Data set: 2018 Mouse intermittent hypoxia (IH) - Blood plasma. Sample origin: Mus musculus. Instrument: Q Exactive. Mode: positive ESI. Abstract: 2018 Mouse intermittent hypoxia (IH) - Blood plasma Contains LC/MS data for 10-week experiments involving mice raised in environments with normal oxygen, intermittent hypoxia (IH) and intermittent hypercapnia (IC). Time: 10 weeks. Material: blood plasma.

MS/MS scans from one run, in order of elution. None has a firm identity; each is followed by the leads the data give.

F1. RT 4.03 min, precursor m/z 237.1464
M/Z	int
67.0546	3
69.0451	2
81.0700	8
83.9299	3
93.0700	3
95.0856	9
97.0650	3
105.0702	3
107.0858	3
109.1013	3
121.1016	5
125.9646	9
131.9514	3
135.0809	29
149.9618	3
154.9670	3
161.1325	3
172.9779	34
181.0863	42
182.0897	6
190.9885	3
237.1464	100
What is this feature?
Tentative composition C12H22NaO3+.

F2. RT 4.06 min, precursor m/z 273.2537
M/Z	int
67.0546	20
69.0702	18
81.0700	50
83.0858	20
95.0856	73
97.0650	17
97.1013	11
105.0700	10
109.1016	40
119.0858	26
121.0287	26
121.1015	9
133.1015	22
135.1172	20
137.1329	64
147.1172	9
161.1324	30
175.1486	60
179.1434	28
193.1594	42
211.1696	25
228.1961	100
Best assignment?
The ion at 137.1329 would be the monomer if this is a proton-bound dimer. Mass differences fit C2H7N to 228.1961. Small ions: 137.1329 C10H17+, 109.1016 C8H13+, 97.1013 C7H13+, 95.0856 C7H11+, 83.0858 C6H11+, 81.0700 C6H9+, 69.0702 C5H9+, 67.0546 C5H7+. Candidate ion formulas, none certain: C15H33N2O2+ (score 0.15, explains 74%). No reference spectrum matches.

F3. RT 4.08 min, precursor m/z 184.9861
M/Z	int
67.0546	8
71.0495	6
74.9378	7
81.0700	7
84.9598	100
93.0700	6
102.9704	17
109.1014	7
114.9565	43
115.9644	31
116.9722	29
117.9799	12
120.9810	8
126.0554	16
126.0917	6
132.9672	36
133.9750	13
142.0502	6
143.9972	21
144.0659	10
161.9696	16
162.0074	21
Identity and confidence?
Formula: undetermined. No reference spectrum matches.

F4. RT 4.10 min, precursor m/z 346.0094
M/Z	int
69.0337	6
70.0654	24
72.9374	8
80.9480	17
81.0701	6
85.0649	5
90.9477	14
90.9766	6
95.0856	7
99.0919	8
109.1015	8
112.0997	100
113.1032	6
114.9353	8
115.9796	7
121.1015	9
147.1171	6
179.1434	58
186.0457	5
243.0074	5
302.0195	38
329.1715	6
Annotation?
Reads as iron adduct ion (FeC10H14N2O8+). This scan alone may not settle the call. Estimated probability 0.69.

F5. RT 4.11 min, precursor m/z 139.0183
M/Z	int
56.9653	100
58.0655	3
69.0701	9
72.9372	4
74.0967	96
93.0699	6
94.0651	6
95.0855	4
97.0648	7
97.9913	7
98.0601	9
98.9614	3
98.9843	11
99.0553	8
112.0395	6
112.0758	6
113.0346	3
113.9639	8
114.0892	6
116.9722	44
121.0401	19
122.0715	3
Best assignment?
Formula: undetermined. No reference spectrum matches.

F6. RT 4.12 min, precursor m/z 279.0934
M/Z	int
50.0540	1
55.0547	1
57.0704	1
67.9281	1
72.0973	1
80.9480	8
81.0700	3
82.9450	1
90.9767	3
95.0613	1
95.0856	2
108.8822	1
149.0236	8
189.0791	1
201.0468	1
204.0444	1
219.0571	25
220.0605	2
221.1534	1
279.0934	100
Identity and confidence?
The ion is C18H16OP+.

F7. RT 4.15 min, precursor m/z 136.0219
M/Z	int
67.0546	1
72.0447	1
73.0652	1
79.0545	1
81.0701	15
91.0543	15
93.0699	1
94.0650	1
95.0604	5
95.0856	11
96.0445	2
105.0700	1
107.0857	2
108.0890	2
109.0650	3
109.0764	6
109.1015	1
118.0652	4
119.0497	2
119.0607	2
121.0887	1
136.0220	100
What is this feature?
Tentative composition C7H6NS+. This spectrum alone may not be enough to confirm it.

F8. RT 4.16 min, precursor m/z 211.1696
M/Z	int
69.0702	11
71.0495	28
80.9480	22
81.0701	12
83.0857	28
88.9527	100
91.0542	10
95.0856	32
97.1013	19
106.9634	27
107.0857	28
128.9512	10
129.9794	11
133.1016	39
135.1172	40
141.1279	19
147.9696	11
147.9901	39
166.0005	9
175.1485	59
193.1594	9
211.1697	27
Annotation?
The ion is C13H23O2+. Estimated probability 0.99.
Peaks: 69.0702 = C5H9+ (loss of C8H14O2); 71.0495 = C4H7O+ (loss of C9H16O); 81.0701 = C6H9+ (loss of C7H14O2); 83.0857 = C6H11+ (loss of C7H12O2); 91.0542 = C7H7+ (loss of C6H16O2); 95.0856 = C7H11+ (loss of C6H12O2); 97.1013 = C7H13+ (loss of C6H10O2); 107.0857 = C8H11+ (loss of C5H12O2); 133.1016 = C10H13+ (loss of C3H10O2); 135.1172 = C10H15+ (loss of C3H8O2); 141.1279 = C9H17O+ (loss of C4H6O); 175.1485 = C13H19+ (loss of 2 H2O); 193.1594 = C13H21O+ (loss of H2O); 211.1697 = C13H23O2+ precursor

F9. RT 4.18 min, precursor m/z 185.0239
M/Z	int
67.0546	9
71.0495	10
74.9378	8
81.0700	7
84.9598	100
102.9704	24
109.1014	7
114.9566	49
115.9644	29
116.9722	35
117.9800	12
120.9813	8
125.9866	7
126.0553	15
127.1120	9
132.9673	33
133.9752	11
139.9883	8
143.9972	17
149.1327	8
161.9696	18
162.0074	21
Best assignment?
Likely inorganic or metal-containing ion. Estimated probability 0.80.

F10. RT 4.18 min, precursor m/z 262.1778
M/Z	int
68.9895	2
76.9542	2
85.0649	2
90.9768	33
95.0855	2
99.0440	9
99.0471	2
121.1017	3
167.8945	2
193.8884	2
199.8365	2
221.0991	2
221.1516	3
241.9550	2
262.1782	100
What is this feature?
The ion is C14H25NNaO2+. This ion alone may not settle the call.

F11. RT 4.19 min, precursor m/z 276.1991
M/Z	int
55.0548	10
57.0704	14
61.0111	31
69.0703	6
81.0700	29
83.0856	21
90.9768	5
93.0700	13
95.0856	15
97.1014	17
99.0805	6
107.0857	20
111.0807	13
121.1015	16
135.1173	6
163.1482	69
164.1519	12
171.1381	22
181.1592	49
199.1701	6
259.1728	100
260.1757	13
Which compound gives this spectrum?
Mass differences fit NH3 to 259.1728. Candidate ion formulas, none certain: C14H30NO2S+ (score 0.79, explains 92%). Top candidate: [M+H]+ of C14H29NO2S. Under C14H30NO2S+: fragments: 259.1728 C14H27O2S+, 199.1701 C12H23O2+, 181.1592 C12H21O+, 171.1381 C10H19O2+, 163.1482 C12H19+, 135.1173 C10H15+, 121.1015 C9H13+, 111.0807 C7H11O+, 107.0857 C8H11+, 99.0805 C6H11O+, 97.1014 C7H13+, 95.0856 C7H11+, 93.0700 C7H9+, 83.0856 C6H11+, 81.0700 C6H9+, 69.0703 C5H9+, 61.0111 C2H5S+, 57.0704 C4H9+, 55.0548 C4H7+. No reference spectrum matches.

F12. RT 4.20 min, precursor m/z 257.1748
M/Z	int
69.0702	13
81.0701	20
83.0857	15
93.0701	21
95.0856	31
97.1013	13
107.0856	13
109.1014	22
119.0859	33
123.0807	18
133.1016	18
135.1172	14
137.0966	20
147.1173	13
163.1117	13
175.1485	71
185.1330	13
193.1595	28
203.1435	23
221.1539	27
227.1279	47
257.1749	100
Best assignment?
A weak lead: FA 14:2;O2, C14H24O4, [M+H]+. Estimated probability 0.64.
Peaks: 69.0702 = C5H9+ (loss of C9H16O4); 81.0701 = C6H9+ (loss of C8H16O4); 83.0857 = C6H11+ (loss of C8H14O4); 93.0701 = C7H9+ (loss of C7H16O4); 95.0856 = C7H11+ (loss of C7H14O4); 97.1013 = C7H13+ (loss of C7H12O4); 107.0856 = C8H11+ (loss of C6H14O4); 109.1014 = C8H13+ (loss of C6H12O4); 119.0859 = C9H11+ (loss of C5H14O4); 123.0807 = C8H11O+ (loss of C6H14O3); 133.1016 = C10H13+ (loss of C4H12O4); 135.1172 = C10H15+ (loss of C4H10O4); 137.0966 = C9H13O+ (loss of C5H12O3); 147.1173 = C11H15+ (loss of C3H10O4); 163.1117 = C11H15O+ (loss of C3H10O3); 175.1485 = C13H19+ (loss of CH6O4); 185.1330 = C14H17+ (loss of H8O4); 193.1595 = C13H21O+ (loss of CH2O2 + H2O); 203.1435 = C14H19O+ (loss of 3 H2O); 221.1539 = C14H21O2+ (loss of 2 H2O); 227.1279 = C12H19O4+ (loss of C2H6); 257.1749 = C14H25O4+ precursor

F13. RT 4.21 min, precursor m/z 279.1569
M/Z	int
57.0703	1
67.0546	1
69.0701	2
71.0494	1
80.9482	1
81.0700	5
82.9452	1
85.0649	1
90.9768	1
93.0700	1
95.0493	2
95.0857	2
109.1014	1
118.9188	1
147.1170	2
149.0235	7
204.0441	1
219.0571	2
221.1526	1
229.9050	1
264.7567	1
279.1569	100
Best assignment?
The ion is C14H24NaO4+. This ion alone may not settle the call. Estimated probability 0.94.
Peaks: 57.0703 = C4H9+; 67.0546 = C5H7+; 69.0701 = C5H9+; 71.0494 = C4H7O+; 81.0700 = C6H9+ (loss of C8H15NaO4); 85.0649 = C5H9O+ (loss of C9H15NaO3); 93.0700 = C7H9+ (loss of C7H15NaO4); 95.0493 = C6H7O+ (loss of C8H17NaO3); 95.0857 = C7H11+ (loss of C7H13NaO4); 109.1014 = C8H13+ (loss of C6H11NaO4); 147.1170 = C11H15+ (loss of C3H9NaO4); 221.1526 = C12H22NaO2+ (loss of C2H2O2); 279.1569 = C14H24NaO4+ precursor

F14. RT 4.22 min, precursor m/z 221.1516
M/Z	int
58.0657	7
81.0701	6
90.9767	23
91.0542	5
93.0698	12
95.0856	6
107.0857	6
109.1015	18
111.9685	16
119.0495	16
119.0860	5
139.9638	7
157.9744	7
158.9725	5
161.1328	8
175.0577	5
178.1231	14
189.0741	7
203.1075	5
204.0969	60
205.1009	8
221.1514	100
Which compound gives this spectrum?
Tentative composition C12H22NaO2+.

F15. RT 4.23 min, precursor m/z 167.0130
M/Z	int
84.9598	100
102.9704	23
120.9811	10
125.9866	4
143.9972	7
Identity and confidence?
Likely inorganic or metal-containing ion. Estimated probability 0.80.

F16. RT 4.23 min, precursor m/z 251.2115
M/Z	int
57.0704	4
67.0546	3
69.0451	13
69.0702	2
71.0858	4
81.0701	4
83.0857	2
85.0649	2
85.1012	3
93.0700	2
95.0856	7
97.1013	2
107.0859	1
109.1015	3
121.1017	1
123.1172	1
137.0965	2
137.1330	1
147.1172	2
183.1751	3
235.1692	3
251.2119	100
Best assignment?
Ion C15H27N2O+, likely [M+H]+ of C15H26N2O; structure open. This scan alone may not settle the call. Estimated probability 0.85.
Candidates for C15H26N2O [M+H]+, with the chance of each: 1-imidazol-1-yldodecan-3-one, CCCCCCCCCC(=O)CCn1ccnc1 (43%); other (57%)
Peaks: 57.0704 = C4H9+ (loss of C11H18N2O); 67.0546 = C5H7+ (loss of C10H20N2O); 69.0451 = C3H5N2+ (loss of C12H22O); 69.0702 = C5H9+ (loss of C10H18N2O); 71.0858 = C5H11+ (loss of C10H16N2O); 81.0701 = C6H9+ (loss of C9H18N2O); 83.0857 = C6H11+ (loss of C9H16N2O); 85.0649 = C5H9O+ (loss of C10H18N2); 85.1012 = C6H13+ (loss of C9H14N2O); 93.0700 = C7H9+ (loss of C8H18N2O); 95.0856 = C7H11+ (loss of C8H16N2O); 97.1013 = C7H13+ (loss of C8H14N2O); 107.0859 = C8H11+ (loss of C7H16N2O); 109.1015 = C8H13+ (loss of C7H14N2O); 121.1017 = C9H13+ (loss of C6H14N2O); 123.1172 = C9H15+ (loss of C6H12N2O); 137.0965 = C9H13O+ (loss of C6H14N2); 137.1330 = C10H17+ (loss of C5H10N2O); 147.1172 = C11H15+ (loss of C4H12N2O); 183.1751 = C12H23O+ (loss of C3H4N2); 251.2119 = C15H27N2O+ precursor

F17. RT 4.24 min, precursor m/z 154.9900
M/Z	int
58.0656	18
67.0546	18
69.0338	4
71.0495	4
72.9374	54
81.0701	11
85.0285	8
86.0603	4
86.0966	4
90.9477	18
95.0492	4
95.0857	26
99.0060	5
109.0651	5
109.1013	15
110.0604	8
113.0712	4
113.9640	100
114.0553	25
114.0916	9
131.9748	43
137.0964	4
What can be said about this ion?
Reads as iron adduct ion (FeC4H7N2O+). Estimated probability 0.95.

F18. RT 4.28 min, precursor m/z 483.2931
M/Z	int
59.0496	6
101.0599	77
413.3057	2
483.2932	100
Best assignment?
Small ions: 101.0599 C5H9O2+, 59.0496 C3H7O+. Candidate ion formulas, none certain: C24H44NaO8+ (score 0.25, explains 59%). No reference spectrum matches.

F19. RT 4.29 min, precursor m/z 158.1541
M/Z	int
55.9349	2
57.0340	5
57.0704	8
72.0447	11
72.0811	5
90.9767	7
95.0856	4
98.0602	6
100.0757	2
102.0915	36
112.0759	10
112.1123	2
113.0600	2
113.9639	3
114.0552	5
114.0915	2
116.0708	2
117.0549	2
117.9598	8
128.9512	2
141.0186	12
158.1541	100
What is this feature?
Ion C9H20NO+, likely [M+H]+ of C9H19NO; structure open. Estimated probability 0.89.
Peaks: 57.0340 = C3H5O+ (loss of C6H15N); 57.0704 = C4H9+ (loss of C5H11NO); 72.0447 = C3H6NO+ (loss of C6H14); 72.0811 = C4H10N+ (loss of C5H10O); 95.0856 = C7H11+ (loss of C2H9NO); 100.0757 = C5H10NO+ (loss of C4H10); 102.0915 = C5H12NO+ (loss of C4H8); 112.1123 = C7H14N+ (loss of C2H6O); 114.0915 = C6H12NO+ (loss of C3H8); 158.1541 = C9H20NO+ precursor

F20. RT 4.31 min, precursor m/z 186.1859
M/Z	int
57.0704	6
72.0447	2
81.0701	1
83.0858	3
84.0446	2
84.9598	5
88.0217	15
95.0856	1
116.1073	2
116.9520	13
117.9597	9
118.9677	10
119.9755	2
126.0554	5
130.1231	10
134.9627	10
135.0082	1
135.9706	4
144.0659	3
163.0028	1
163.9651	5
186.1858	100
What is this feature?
Tentative composition C11H24NO+. This spectrum alone may not be enough to confirm it.

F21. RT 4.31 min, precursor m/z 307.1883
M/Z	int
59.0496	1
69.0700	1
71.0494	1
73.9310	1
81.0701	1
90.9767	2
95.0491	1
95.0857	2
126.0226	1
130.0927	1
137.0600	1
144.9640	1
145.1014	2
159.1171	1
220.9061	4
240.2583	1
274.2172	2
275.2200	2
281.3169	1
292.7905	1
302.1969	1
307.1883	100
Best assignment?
The ion is C16H28NaO4+. This ion alone may not settle the call.

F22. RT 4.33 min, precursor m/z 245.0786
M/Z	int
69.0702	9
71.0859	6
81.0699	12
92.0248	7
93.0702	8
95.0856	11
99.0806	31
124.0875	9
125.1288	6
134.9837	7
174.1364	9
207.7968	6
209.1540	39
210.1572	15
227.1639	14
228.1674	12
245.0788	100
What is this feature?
Tentative composition C12H14NaO4+. This scan alone may not settle the call.
